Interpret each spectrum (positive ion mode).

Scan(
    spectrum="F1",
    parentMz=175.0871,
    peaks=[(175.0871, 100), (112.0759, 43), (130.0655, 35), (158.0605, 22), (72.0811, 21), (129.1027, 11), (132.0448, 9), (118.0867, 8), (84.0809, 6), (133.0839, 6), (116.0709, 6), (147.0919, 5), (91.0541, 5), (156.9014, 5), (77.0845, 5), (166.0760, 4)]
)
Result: Tentative composition C10H11N2O+. CE 30.

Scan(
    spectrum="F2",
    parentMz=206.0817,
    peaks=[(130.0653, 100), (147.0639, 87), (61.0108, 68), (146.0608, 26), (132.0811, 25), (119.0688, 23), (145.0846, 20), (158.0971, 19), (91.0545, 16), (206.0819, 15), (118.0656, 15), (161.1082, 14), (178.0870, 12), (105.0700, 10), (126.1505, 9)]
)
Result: Likely Indolelactic acid, O=C(O)C(O)Cc1c[nH]c2ccccc12 (C11H11NO3, [M+H]+). CE 50.

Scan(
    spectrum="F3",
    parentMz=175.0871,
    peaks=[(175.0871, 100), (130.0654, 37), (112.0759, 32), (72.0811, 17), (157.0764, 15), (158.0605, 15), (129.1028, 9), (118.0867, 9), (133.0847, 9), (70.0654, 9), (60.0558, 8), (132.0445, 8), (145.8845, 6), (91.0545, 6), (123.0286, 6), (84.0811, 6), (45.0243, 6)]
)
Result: Tentative composition C10H11N2O+. CE 30.

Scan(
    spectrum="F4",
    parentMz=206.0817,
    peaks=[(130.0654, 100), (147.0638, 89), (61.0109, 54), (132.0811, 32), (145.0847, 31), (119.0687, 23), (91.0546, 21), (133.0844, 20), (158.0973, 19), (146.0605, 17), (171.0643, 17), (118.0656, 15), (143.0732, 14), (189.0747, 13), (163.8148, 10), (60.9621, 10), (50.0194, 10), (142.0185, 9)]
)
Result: Likely Indolelactic acid, O=C(O)C(O)Cc1c[nH]c2ccccc12 (C11H11NO3, [M+H]+). Much of the strong signal is not assigned to this ion. CE 50.

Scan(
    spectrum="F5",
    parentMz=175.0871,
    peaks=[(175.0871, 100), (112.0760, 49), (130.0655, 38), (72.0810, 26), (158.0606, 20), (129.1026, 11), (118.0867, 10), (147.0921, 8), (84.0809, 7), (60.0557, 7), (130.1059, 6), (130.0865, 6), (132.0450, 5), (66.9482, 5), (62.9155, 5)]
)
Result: Tentative composition C10H11N2O+. CE 30.

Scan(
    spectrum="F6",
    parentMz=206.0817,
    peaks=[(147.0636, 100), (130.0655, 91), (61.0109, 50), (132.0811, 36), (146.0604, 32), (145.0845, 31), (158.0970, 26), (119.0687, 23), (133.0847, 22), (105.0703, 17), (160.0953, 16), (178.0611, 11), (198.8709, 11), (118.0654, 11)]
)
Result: Tentative composition C11H12NO3+. CE 50.

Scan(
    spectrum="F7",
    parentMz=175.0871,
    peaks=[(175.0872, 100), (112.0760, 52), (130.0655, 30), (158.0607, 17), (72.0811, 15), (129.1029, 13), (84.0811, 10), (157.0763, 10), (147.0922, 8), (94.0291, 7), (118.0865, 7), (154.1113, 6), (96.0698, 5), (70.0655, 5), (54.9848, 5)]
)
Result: Tentative composition C10H11N2O+. CE 30.

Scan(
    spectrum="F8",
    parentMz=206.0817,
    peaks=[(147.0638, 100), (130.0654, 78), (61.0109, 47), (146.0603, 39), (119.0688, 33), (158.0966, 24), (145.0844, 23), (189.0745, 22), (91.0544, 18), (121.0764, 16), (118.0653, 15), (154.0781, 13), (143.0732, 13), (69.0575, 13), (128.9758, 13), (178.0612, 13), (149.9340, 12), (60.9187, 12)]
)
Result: Tentative composition C11H12NO3+. A better scan would help confirm this. Much of the strong signal is not assigned to this ion. CE 50.

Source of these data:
Species: Bacteroides uniformis
MS platform: Thermo Orbitrap Exploris 480
Study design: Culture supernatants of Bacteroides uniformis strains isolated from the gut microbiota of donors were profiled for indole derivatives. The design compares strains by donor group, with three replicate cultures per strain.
This injection: medium: tryptic soy broth; material: culture supernatant; strain: strain B3; sample source: Human gut bacteria; chromatography: Reversed phase; CORTECS UPLC T3 (50 x 2.1mm, 1.6um)
Project: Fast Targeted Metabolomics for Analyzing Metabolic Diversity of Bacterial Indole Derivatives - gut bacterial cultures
